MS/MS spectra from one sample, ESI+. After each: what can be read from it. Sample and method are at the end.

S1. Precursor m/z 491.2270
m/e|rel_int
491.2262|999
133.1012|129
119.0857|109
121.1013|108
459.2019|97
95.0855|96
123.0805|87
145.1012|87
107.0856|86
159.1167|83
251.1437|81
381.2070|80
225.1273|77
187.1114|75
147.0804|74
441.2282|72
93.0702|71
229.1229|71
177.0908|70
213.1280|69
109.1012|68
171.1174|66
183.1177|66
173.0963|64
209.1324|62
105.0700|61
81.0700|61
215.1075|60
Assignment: Neutral losses: CH4O to 459.2019. Likely formula C26H34O9 ([M+H]+, ion C26H35O9+). Estimated probability 0.71. RT 585 s.
Ranked candidates for C26H34O9 [M+H]+: 4-Ketoretinoic acid glucuronide, CC(C=CC1=C(C)C(=O)CCC1(C)C)=CC=CC(C)=CC(=O)OC1OC(C(=O)O)C(O)C(O)C1O, p=0.20; 4-Oxo-9-cis-retinoyl-beta-glucuronide, CC(C=CC1=C(C)CCC(=O)C1(C)C)=CC=CC(C)=CC(=O)OC1OC(C(=O)O)C(O)C(O)C1O, p=0.05; not listed, p=0.75

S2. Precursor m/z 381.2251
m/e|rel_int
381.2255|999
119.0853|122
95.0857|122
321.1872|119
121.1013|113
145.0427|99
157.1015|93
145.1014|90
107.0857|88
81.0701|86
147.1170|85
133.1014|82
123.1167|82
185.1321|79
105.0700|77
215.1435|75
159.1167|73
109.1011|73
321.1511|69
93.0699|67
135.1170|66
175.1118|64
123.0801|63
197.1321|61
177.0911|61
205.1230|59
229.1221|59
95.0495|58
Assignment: Best ion formula, uncertain: C19H34NaO6+. Another ion of the same compound would help confirm this. Estimated probability 0.88. RT 636 s.

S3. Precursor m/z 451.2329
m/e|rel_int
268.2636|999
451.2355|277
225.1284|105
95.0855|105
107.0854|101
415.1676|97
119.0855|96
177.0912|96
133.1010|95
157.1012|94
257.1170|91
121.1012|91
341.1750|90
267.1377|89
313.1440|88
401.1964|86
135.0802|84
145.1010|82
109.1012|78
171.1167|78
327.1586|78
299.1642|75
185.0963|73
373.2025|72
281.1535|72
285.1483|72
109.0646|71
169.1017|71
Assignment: Ion formula C24H35O8+; adduct and structure open. A better scan would help confirm this. RT 574 s.

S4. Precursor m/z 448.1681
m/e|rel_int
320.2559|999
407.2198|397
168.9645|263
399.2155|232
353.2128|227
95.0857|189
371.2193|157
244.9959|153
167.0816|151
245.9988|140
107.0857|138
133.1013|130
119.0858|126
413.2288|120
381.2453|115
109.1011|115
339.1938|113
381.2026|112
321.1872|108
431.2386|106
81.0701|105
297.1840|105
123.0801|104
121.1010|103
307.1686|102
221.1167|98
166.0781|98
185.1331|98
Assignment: Low-mass fragments fit 167.0816 C8H11N2O2+, 107.0857 C8H11+, 95.0857 C7H11+. Formula: undetermined. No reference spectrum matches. RT 642 s.

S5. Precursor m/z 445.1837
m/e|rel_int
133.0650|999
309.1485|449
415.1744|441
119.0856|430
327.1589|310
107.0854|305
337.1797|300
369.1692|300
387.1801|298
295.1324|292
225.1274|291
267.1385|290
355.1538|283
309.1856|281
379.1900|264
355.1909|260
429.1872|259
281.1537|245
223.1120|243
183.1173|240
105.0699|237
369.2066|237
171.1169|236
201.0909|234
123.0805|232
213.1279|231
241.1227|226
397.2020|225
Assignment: Neutral losses: CH2O to 415.1744. Low-mass fragments fit 119.0856 C9H11+, 107.0854 C8H11+, 105.0699 C8H9+. Formula: undetermined. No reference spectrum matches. RT 539 s.

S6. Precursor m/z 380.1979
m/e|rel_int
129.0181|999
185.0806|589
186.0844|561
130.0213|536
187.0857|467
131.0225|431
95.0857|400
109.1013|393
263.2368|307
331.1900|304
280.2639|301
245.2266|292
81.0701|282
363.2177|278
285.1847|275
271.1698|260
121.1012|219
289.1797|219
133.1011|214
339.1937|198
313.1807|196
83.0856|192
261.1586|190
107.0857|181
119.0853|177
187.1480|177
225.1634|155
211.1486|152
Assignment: Low-mass fragments fit 129.0181 C5H5O4+, 109.1013 C8H13+, 95.0857 C7H11+. Formula: undetermined. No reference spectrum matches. RT 634 s.

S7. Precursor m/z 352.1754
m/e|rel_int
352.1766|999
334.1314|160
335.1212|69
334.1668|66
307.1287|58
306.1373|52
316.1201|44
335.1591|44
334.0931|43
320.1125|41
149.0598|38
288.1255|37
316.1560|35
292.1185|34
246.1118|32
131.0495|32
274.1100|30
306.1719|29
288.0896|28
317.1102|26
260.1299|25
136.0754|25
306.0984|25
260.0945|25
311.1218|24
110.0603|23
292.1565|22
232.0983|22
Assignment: Best ion formula, uncertain: C18H26NO6+. Another ion of the same compound would help confirm this. RT 190 s.

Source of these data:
Source given for the study: environmental samples
MS platform: Q Exactive
Material: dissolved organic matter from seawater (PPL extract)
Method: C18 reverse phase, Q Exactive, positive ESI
Extract: solid phase extraction (PPL), methanol
Study: Lab ETNP 2017 and 2018
Tags: DOM, marine metabolomes
